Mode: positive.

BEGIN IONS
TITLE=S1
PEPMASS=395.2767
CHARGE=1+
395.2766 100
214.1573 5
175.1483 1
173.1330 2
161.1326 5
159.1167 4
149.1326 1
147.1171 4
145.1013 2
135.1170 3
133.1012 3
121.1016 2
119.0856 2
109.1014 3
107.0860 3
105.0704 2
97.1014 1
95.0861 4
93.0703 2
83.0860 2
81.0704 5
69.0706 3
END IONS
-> Small ions: 173.1330 C13H17+, 161.1326 C12H17+, 159.1167 C12H15+, 149.1326 C11H17+, 147.1171 C11H15+, 145.1013 C11H13+, 135.1170 C10H15+, 133.1012 C10H13+, 121.1016 C9H13+, 119.0856 C9H11+, 109.1014 C8H13+, 107.0860 C8H11+, 105.0704 C8H9+, 97.1014 C7H13+, 95.0861 C7H11+, 93.0703 C7H9+, 83.0860 C6H11+, 81.0704 C6H9+, 69.0706 C5H9+. Formula candidates: C21H40NaO5+ (100% of fragment height). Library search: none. RT = 8.3 min CE 40.

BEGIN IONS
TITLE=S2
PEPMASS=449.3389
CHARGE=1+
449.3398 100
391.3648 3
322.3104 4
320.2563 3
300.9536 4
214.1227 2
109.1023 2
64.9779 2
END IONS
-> The ion is C29H46NaO2+. This ion alone may not settle the call. RT = 8.3 min CE 40.

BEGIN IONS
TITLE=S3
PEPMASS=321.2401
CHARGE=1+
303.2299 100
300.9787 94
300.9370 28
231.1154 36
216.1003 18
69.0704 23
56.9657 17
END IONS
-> The ion is C18H34NaO3+. This ion alone may not settle the call. RT = 8.3 min CE 40.

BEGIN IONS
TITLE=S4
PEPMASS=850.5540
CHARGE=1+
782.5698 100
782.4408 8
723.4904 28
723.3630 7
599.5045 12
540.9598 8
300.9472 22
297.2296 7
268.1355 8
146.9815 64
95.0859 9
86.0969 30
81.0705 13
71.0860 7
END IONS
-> Small ions: 95.0859 C7H11+, 86.0969 C5H12N+, 81.0705 C6H9+, 71.0860 C5H11+. No confident formula. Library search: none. RT = 8.3 min CE 40.

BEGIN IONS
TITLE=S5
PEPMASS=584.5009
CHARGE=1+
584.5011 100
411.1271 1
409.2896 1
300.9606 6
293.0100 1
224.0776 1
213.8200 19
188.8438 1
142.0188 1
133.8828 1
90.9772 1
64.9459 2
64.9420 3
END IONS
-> Reads as inorganic or metal-containing ion. Confidence 0.65. RT = 8.3 min CE 40.

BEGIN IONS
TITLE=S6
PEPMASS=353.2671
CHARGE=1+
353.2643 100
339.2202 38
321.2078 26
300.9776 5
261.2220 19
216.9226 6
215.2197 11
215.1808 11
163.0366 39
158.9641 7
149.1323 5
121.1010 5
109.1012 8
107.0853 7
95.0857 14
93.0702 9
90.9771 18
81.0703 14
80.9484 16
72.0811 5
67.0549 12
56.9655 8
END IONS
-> Small ions: 149.1323 C11H17+, 121.1010 C9H13+, 109.1012 C8H13+, 107.0853 C8H11+, 95.0857 C7H11+, 93.0702 C7H9+, 81.0703 C6H9+, 72.0811 C4H10N+, 67.0549 C5H7+. No confident formula. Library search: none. The spectrum may be mixed. RT = 8.3 min CE 40.

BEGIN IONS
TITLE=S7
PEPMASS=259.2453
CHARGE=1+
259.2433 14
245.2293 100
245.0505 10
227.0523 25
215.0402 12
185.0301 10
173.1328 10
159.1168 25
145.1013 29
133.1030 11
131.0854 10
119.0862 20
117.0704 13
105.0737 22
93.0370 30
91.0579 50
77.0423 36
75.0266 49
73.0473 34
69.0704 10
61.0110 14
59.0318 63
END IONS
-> No confident formula. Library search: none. The spectrum may be mixed. RT = 8.3 min CE 40.

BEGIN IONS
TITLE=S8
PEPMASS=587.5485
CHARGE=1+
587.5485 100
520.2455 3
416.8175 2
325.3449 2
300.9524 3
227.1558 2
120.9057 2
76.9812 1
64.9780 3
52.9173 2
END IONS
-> Reads as inorganic or metal-containing ion. Confidence 0.65. RT = 8.3 min CE 40.

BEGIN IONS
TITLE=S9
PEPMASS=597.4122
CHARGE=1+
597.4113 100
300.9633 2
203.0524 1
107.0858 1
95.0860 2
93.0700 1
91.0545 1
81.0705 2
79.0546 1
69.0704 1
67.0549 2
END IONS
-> The ion is C35H58NaO6+. Confidence 0.96. RT = 8.3 min CE 40.
Fragment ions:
597.4113: C35H58NaO6+ (precursor)
203.0524: C6H12NaO6+
107.0858: C8H11+
95.0860: C7H11+
93.0700: C7H9+
91.0545: C7H7+
81.0705: C6H9+
79.0546: C6H7+
69.0704: C5H9+
67.0549: C5H7+

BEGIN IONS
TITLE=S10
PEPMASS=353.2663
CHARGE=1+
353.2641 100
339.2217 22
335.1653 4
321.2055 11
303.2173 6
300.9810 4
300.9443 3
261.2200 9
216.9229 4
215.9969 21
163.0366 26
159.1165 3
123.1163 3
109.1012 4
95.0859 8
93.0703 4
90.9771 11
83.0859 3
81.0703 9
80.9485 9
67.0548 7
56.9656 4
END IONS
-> Small ions: 109.1012 C8H13+, 95.0859 C7H11+, 93.0703 C7H9+, 83.0859 C6H11+, 81.0703 C6H9+, 67.0548 C5H7+. No confident formula. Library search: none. The spectrum may be mixed. RT = 8.3 min CE 40.

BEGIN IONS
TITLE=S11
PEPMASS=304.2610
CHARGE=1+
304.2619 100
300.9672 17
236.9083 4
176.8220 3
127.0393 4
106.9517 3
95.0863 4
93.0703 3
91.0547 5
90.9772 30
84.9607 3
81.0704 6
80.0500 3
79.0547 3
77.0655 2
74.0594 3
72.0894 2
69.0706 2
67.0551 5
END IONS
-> Small ions: 95.0863 C7H11+, 93.0703 C7H9+, 91.0547 C7H7+, 81.0704 C6H9+, 80.0500 C5H6N+, 79.0547 C6H7+, 69.0706 C5H9+, 67.0551 C5H7+. No confident formula. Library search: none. RT = 8.3 min CE 40.

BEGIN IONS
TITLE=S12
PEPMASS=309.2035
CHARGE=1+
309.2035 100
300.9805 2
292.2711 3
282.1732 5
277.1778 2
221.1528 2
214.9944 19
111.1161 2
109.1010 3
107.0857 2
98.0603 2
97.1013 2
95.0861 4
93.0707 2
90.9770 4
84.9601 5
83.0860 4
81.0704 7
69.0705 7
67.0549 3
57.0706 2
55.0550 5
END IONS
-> Ion C16H30NaO4+, likely [M+Na]+ of C16H30O4; structure open. This scan alone may not settle the call. Confidence 0.72. RT = 8.3 min CE 40.
Fragment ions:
309.2035: C16H30NaO4+ (precursor)
277.1778: C15H26NaO3+
221.1528: C12H22NaO2+
109.1010: C8H13+
107.0857: C8H11+
97.1013: C7H13+
95.0861: C7H11+
93.0707: C7H9+
83.0860: C6H11+
81.0704: C6H9+
69.0705: C5H9+
67.0549: C5H7+
57.0706: C4H9+
55.0550: C4H7+

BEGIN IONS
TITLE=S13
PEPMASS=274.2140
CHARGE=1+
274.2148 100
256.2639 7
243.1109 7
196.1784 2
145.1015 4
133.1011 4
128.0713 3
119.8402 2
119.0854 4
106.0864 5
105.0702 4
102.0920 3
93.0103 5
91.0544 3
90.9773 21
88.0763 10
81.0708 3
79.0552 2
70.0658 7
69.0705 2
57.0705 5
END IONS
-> The ion is C16H29NNaO+. This ion alone may not settle the call. RT = 8.3 min CE 40.

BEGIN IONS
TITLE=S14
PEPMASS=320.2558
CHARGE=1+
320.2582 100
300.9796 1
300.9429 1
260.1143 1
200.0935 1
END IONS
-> The ion is C18H35NNaO2+. This ion alone may not settle the call. RT = 8.3 min CE 40.

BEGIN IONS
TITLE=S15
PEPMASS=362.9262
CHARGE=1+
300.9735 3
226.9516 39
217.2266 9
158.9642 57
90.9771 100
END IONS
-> Reads as inorganic or metal-containing ion. Confidence 0.80. RT = 8.4 min CE 40.

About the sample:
Species: Triticum aestivum
MS platform: Thermo Q Exactive HF-X Orbitrap
Material: grain
Strain: Zhengmai 7698
Method: positive polarity, C18
Extract: 80% methanol
This injection: cultivar: ZM7698; chromatography: Reversed phase; Thermo Hypersil GOLD C18 (100 x 2.1mm, 1.9um)
Data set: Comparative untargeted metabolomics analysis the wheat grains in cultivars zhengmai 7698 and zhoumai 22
